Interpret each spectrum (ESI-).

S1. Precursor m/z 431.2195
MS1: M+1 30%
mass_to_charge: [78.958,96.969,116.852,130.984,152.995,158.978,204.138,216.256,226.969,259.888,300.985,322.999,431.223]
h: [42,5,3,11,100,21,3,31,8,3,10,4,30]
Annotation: Tentatively the lipid LPA 18:3 (C21H37O7P, [M-H]-). A better scan would help confirm this. Retention 521 s. Energy setting: 40.
Peak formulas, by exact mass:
- 78.958 O3P-
- 96.969 H2O4P-
- 152.995 C3H6O5P-
- 431.223 C21H36O7P- (precursor)

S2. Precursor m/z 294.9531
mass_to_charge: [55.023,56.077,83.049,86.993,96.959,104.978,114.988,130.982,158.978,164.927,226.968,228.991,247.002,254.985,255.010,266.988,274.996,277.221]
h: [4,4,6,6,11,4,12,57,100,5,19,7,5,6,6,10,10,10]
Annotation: Likely inorganic or metal-containing ion. The spectrum may be mixed. Retention 521 s. Energy setting: 40.

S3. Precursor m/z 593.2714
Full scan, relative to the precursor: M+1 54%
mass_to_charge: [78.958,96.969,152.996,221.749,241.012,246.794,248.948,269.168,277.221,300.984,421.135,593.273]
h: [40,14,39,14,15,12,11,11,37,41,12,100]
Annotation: The ion is C27H46O12P-. A better scan would help confirm this. Retention 521 s. Energy setting: 40.

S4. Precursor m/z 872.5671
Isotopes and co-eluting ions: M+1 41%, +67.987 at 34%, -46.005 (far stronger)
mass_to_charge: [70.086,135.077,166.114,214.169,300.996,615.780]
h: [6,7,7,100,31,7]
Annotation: Tentative composition C46H83NO12P-. Some main peaks are unassigned, so the spectrum may be mixed. Retention 521 s. Energy setting: 40.

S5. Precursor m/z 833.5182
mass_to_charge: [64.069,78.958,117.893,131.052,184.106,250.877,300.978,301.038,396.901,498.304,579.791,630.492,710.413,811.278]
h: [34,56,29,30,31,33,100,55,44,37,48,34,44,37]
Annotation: Tentative composition C43H78O13P-. A better scan would help confirm this. Some main peaks are unassigned, so the spectrum may be mixed. The spectrum may be mixed. Retention 521 s. Energy setting: 40.

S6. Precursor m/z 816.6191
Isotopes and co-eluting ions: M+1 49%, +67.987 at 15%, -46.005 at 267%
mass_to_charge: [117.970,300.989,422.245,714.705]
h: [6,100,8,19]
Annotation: Tentative composition C45H86NO11-. Another ion of the same compound would help confirm this. Retention 522 s. Energy setting: 40.

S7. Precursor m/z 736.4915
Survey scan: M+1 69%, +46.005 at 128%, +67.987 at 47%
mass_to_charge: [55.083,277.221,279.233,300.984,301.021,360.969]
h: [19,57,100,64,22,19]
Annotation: Likely the lipid PE 36:5 (C41H72NO8P, [M-H]-). Retention 522 s. Energy setting: 40.

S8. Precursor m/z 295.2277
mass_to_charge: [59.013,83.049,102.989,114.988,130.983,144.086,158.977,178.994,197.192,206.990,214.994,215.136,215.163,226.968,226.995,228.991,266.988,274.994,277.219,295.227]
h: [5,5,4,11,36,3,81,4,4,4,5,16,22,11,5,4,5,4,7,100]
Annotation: Tentative composition C18H31O3-. Some main peaks are unassigned, so the spectrum may be mixed. The spectrum may be mixed. Retention 522 s. Energy setting: 40.

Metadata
Sample origin: Triticum aestivum
Instrument: Thermo Q Exactive HF-X Orbitrap
Strain: Zhoumai 22
Extract: 80% methanol
Method: negative polarity, C18
Material: grain
Sample: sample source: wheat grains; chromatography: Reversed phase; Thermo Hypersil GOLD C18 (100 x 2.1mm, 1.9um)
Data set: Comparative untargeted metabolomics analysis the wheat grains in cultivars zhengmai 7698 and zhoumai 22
